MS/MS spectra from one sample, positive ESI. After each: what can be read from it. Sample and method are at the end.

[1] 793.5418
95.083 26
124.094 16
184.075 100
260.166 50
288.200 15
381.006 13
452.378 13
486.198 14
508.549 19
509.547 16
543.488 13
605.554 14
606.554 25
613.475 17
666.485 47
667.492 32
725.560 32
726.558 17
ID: A weak lead: PC 36:7, C44H74NO8P, [M+NH4]+. This scan alone may not settle the call. Elutes at 9.9 min.
Peak assignments: 606.554: C42H72NO+ | 666.485: C38H69NO6P+

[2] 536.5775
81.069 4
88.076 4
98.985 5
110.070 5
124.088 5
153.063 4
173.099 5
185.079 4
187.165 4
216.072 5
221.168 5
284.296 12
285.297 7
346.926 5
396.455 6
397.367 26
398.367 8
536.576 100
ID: Ion formula probably C36H74NO+. This scan alone may not settle the call. Elutes at 9.0 min.

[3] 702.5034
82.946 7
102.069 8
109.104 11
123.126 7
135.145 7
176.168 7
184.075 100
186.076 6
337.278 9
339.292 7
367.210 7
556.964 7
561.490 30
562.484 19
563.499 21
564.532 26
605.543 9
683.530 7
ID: Ion formula probably C38H73NO8P+. Likely class: Glycerophospholipids. Elutes at 9.2 min.
Peak assignments: 186.076: C8H12NO4+ | 561.490: C36H65O4+ | 562.484: C35H64NO4+ | 563.499: C36H67O4+ | 564.532: C36H70NO3+

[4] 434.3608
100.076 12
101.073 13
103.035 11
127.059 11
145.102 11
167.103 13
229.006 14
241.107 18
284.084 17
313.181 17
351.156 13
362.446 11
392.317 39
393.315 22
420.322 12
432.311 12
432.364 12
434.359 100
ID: Ion formula probably C27H48NO3+. This scan alone may not settle the call. Much of the strong signal is not assigned to this ion. Elutes at 9.9 min.

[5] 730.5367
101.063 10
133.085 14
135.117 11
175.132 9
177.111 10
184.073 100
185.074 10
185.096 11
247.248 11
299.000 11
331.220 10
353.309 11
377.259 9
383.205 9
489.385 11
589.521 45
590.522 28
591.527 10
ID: Ion formula probably C40H77NO8P+. Likely class: Glycerophospholipids. Elutes at 8.2 min.
Peak assignments: 135.117: C10H15+ | 175.132: C9H19O3+ | 185.096: C13H13O+ | 589.521: C38H69O4+ | 590.522: C34H73NO4P+

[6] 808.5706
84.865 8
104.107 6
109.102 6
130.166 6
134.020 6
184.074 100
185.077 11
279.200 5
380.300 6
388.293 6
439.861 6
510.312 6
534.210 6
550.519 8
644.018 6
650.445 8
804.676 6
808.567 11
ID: Likely formula C42H82NO11P ([M+H]+, ion C42H83NO11P+). Elutes at 7.9 min.
Chance of each structure: CCCCCCCCCCCCCCCC(=O)OCC(COP(=O)([O-])OCC[N+](C)(C)C)OC(=O)CCCCCCCC1OOC(CCCCCCCC)O1 as [M+H]+ (0.38) | CCCCCCCCCCCCCCCC(=O)OCC(COP(=O)(O)OCC[N+](C)(C)C)OC(=O)CCCCCCCC1OOOC1CCCCCCCC as [M]+ (0.07) | something else (0.55)
Peak assignments: 104.107: C5H14NO+ | 380.300: C19H42NO6+ | 550.519: C35H68NO3+ | 808.567: C42H83NO11P+ (precursor)

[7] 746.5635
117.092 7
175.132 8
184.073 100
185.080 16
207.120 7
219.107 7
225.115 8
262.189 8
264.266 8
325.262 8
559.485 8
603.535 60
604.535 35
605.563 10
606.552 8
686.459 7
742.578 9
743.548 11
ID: Ion formula probably C41H81NO8P+. Elutes at 9.3 min.
Peak assignments: 175.132: C9H19O3+ | 185.080: C9H13O4+ | 207.120: C9H19O5+ | 264.266: C18H34N+ | 559.485: C33H68O4P+ | 603.535: C39H71O4+ | 605.563: C36H78O4P+ | 606.552: C35H77NO4P+

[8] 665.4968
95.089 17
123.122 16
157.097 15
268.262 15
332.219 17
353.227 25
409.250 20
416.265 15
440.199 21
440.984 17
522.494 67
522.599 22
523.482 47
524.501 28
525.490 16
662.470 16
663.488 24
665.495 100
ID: Ion formula probably C37H70NaO8+. The call may need more than this one scan. Elutes at 9.5 min.

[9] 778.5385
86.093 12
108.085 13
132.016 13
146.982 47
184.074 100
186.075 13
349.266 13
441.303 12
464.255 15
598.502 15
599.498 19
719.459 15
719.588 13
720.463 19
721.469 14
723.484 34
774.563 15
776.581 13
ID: Ion formula probably C44H77NO8P+. Likely class: Glycerophospholipids. Elutes at 10.0 min.
Peak assignments: 186.075: C8H12NO4+ | 464.255: C25H39NO5P+ | 719.459: C41H68O8P+ (C3H9N lost) | 720.463: C40H67NO8P+ (C4H10 lost)

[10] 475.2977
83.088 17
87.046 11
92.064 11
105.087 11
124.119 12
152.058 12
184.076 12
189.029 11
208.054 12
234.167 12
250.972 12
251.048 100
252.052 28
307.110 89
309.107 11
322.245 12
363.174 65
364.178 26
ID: Likely formula C28H43O4P ([M+H]+, ion C28H44O4P+). Elutes at 8.3 min.

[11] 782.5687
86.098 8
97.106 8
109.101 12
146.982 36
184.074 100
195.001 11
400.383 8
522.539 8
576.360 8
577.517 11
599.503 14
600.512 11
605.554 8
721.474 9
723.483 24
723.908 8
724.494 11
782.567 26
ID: Likely formula C44H80NO8P ([M+H]+, ion C44H81NO8P+). Likely class: Glycerophospholipids. Elutes at 9.4 min.
Peak assignments: 109.101: C8H13+ | 576.360: C29H55NO8P+ | 577.517: C37H69O4+ | 599.503: C39H67O4+ | 724.494: C40H71NO8P+ (C4H10 lost) | 782.567: C44H81NO8P+ (precursor)

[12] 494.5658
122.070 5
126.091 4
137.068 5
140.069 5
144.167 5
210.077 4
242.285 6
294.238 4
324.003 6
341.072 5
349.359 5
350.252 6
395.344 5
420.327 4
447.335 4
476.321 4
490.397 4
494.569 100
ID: Ion formula probably C34H72N+. Elutes at 9.2 min.

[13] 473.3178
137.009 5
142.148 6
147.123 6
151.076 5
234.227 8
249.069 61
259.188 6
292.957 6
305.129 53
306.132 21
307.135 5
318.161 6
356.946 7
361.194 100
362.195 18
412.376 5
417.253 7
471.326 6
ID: Likely formula C29H45O3P ([M+H]+, ion C29H46O3P+). Elutes at 9.8 min.
Chance of each structure for C29H45O3P [M+H]+: CC(C)(C)c1ccc(OP(C)(=O)Oc2ccc(C(C)(C)C)cc2C(C)(C)C)c(C(C)(C)C)c1 (0.25) | bis(2,4-ditert-butylphenyl) methyl phosphite, COP(Oc1ccc(C(C)(C)C)cc1C(C)(C)C)Oc1ccc(C(C)(C)C)cc1C(C)(C)C (0.14) | Cc1cc(C(C)(C)C)c(OP(O)Oc2ccc(C(C)(C)C)cc2C(C)(C)C)c(C(C)(C)C)c1 (0.11) | something else (0.50)
Peak assignments: 305.129: C17H22O3P+ | 361.194: C21H30O3P+ | 417.253: C25H38O3P+ (C4H8 lost)

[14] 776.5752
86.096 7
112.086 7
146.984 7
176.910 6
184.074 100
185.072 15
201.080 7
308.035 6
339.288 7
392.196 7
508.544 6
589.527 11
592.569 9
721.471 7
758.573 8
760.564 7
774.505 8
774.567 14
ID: Ion formula probably C42H83NO9P+. This scan alone may not settle the call. Elutes at 8.1 min.
Peak assignments: 86.096: C5H12N+ | 146.984: C4H4O4P+ | 339.288: C21H39O3+ | 392.196: C21H31NO4P+ | 508.544: C34H70NO+ | 589.527: C35H74O4P+ | 758.573: C42H81NO8P+ (H2O lost)

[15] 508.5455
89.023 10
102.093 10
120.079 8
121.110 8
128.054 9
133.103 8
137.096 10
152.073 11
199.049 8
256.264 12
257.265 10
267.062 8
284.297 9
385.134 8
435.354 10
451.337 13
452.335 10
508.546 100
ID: Ion formula probably C34H70NO+. This scan alone may not settle the call. Elutes at 8.3 min.

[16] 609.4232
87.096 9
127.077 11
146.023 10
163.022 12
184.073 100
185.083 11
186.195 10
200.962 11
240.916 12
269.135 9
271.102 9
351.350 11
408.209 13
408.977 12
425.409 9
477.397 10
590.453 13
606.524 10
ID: A weak lead: PC 22:1, C30H58NO8P, [M+NH4]+. Elutes at 8.1 min.
Peak assignments: 271.102: C8H20N2O6P+ | 425.409: C26H53N2O2+

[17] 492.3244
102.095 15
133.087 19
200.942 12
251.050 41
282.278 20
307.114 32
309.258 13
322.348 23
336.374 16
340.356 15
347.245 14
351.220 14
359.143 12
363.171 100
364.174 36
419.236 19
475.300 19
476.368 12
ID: Ion formula probably C30H42N3O3+. This scan alone may not settle the call. Elutes at 8.4 min.
Peak assignments: 282.278: C18H36NO+ | 309.258: C23H33+ | 363.171: C22H23N2O3+

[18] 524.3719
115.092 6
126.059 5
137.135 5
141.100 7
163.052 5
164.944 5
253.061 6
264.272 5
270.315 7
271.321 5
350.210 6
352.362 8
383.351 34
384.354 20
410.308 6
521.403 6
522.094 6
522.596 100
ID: Ion formula probably C26H55NO7P+. Elutes at 8.5 min.

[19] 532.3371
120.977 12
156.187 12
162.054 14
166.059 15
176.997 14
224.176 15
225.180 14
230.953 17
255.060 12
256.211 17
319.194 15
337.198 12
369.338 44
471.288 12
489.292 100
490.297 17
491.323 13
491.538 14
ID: Ion formula probably C25H52NNaO7P+. Likely class: Glycerophospholipids. Elutes at 8.1 min.
Peak assignments: 162.054: C9H8NO2+ | 225.180: C12H26NaO2+ | 369.338: C23H45O3+ | 489.292: C23H47NaO7P+ (C2H5N lost)

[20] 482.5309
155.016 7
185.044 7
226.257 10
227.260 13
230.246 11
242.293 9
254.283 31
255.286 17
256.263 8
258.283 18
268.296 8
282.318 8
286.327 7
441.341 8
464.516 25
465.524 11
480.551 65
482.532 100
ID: Mass differences fit H2O to 464.516. No formula scored well. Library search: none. Elutes at 10.0 min.

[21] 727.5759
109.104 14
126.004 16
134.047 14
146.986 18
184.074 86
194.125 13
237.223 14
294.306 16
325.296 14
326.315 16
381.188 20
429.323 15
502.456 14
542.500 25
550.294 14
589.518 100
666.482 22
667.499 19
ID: Ion formula probably C41H80N2O6P+. Elutes at 8.3 min.

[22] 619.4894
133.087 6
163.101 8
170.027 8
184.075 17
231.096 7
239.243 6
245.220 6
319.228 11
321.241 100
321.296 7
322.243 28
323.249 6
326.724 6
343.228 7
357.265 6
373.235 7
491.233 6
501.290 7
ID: Ion formula probably C36H68NaO6+. This scan alone may not settle the call. Elutes at 7.8 min.
Peak assignments: 319.228: C20H31O3+ | 357.265: C20H37O5+

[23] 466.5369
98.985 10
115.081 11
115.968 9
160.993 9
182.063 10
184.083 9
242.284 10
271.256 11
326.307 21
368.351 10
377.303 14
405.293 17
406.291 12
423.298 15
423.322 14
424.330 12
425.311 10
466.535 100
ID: Ion formula probably C32H68N+. This scan alone may not settle the call. Much of the strong signal is not assigned to this ion. Elutes at 9.6 min.

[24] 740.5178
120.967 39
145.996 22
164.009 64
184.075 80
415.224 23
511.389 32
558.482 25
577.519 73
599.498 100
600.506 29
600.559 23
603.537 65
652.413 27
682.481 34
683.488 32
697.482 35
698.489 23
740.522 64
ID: Ion formula C41H75NO8P+; adduct and structure open. This scan alone may not settle the call. Elutes at 9.0 min.
Peak assignments: 120.967: C2H2O4P+ | 164.009: C4H7NO4P+ | 415.224: C21H36O6P+ | 511.389: C30H56O4P+ | 577.519: C37H69O4+ | 599.498: C39H67O4+ | 600.506: C35H71NO4P+ | 603.537: C39H71O4+ | 682.481: C38H69NO7P+ (C3H6O lost) | 697.482: C39H70O8P+ (C2H5N lost) | 740.522: C41H75NO8P+ (precursor)

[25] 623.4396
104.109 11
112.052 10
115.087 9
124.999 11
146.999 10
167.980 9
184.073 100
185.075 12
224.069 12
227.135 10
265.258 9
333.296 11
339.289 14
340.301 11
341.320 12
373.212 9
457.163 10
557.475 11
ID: A weak lead: PC 23:1, C31H60NO8P, [M+NH4]+. Elutes at 8.5 min.
Peak assignments: 115.087: C5H11N2O+ | 124.999: C2H6O4P+ | 333.296: C19H41O4+ | 340.301: C24H38N+ | 341.320: C25H41+ | 373.212: C14H34N2O7P+

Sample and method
Study organism: Homo sapiens
MS platform: maXis
Preparation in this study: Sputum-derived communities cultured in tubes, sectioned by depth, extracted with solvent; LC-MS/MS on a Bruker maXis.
Material: sputum culture section
Treatment: untreated
Title: 3D WinCF Tubes
Repository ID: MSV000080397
